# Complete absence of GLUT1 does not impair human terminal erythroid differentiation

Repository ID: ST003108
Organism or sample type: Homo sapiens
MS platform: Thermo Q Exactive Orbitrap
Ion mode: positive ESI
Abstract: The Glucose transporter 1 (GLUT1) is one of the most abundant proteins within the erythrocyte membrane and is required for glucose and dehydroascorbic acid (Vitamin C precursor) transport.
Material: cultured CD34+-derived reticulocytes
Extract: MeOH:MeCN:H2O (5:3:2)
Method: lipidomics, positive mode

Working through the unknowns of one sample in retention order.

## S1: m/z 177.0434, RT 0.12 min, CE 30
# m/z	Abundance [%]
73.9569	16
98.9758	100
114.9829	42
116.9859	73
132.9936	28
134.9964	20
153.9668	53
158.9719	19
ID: Probably not a sample metabolite as such: calcium adduct ion, CaC6H12NONa+. The spectrum may be mixed.

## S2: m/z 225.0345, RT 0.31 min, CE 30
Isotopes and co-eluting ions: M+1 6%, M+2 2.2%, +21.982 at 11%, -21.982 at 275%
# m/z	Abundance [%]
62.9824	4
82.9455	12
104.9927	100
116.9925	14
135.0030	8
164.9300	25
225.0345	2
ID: Unknown.

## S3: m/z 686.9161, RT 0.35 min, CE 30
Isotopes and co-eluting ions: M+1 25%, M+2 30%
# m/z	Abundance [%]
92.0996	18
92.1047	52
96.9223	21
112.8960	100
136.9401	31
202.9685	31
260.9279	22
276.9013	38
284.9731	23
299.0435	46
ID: Likely inorganic or metal-containing ion.

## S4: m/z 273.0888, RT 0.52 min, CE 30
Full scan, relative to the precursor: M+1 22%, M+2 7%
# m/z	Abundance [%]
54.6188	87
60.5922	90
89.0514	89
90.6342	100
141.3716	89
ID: Tentative composition C14H18KO3+. This ion alone may not settle the call.

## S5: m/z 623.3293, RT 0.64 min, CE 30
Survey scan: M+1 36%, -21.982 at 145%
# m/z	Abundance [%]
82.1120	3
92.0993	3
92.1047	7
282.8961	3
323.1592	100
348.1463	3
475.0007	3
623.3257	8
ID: Formula candidates: C33H48N2NaO8+ 0.13.

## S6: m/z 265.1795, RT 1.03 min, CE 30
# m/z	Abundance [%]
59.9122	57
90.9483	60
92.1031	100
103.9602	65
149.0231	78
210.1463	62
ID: Tentative composition C12H26KN4+. This ion alone may not settle the call. Some main peaks are unassigned, so the spectrum may be mixed. The spectrum may be mixed.

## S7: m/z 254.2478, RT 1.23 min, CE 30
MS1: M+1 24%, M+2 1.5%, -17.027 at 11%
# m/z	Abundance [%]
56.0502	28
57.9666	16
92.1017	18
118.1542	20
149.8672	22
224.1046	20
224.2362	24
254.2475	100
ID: Tentative composition C16H32NO+.

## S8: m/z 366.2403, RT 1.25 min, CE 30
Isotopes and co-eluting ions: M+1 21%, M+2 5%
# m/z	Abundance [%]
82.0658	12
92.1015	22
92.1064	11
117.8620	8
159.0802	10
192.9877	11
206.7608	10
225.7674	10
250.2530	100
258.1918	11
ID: Tentative composition C17H37NO5P+. Some main peaks are unassigned, so the spectrum may be mixed.

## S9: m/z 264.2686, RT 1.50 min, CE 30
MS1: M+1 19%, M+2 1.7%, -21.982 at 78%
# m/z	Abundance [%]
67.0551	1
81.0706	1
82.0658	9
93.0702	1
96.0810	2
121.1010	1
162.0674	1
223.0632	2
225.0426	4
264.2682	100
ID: Tentative composition C18H34N+.
Fragment ions: m/z 264.2682 C18H34N+ (precursor); m/z 121.1010 C9H13+ loss of C9H21N; m/z 96.0810 C6H10N+ loss of C12H24; m/z 93.0702 C7H9+ loss of C11H25N; m/z 82.0658 C5H8N+ loss of C13H26; m/z 81.0706 C6H9+ loss of C12H25N; m/z 67.0551 C5H7+ loss of C13H27N
Candidates for C18H33N [M+H]+, with the chance of each: 5-[(E)-dec-2-enyl]-1,2,3,5,6,7,8,8a-octahydroindolizine, CCCCCCCC=CCC1CCCC2CCCN12, p=13%; 2-[(3E,5E)-dodeca-3,5-dienyl]-1-ethylpyrrolidine, CCCCCCC=CC=CCCC1CCCN1CC, p=3%; 5-methyl-4-[(Z)-tridec-5-enyl]-3,4-dihydro-2H-pyrrole, CCCCCCCC=CCCCCC1CCN=C1C, p=3%; not listed, p=81%

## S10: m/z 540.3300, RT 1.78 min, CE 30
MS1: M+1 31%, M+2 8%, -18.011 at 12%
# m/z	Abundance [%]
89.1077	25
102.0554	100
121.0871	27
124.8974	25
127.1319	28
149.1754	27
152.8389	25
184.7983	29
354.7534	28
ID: Unassigned.

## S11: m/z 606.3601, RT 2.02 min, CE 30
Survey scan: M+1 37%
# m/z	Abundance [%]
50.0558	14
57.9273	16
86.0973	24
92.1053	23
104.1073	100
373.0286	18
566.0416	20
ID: Formula candidates: C26H57NO12P+ 0.18.

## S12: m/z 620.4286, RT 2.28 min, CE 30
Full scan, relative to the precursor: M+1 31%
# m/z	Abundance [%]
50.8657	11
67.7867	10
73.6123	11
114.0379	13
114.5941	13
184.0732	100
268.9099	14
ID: C32H63NO8P+; most likely C32H62NO8P as [M+H]+. No structure assigned. Class: Glycerophospholipids.
Fragment ions: m/z 184.0732 C5H15NO4P+

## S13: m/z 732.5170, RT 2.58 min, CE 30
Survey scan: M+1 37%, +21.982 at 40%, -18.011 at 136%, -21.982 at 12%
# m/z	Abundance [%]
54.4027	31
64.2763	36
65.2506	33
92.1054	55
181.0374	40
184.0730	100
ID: C39H75NO9P+; most likely C39H76NO10P as [M+H-H2O]+. No structure assigned. Some main peaks are unassigned, so the spectrum may be mixed.

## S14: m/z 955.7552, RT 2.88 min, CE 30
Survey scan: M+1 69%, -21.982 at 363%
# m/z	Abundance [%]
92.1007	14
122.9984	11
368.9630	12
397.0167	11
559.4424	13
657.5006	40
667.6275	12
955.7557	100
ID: Tentative composition C57H104NaO9+. This ion alone may not settle the call.

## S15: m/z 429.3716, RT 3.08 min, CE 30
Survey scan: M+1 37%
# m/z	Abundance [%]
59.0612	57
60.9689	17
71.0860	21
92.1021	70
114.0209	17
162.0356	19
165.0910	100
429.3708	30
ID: Tentative composition C29H49O2+. This scan alone may not settle the call. Some main peaks are unassigned, so the spectrum may be mixed.

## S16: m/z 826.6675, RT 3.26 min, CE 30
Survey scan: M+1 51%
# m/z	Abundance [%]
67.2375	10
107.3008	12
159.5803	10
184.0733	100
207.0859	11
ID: C48H93NO7P+; most likely C48H92NO7P as [M+H]+. No structure assigned. Class: Glycerophospholipids. This scan alone may not settle the call.
Fragment ions: m/z 184.0733 C5H15NO4P+

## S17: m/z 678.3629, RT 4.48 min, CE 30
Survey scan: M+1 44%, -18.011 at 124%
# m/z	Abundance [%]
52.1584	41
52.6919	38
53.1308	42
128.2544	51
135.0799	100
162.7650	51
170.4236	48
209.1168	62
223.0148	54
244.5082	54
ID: Composition C39H52NO9+; not identified further. This scan alone may not settle the call. Some main peaks are unassigned, so the spectrum may be mixed.
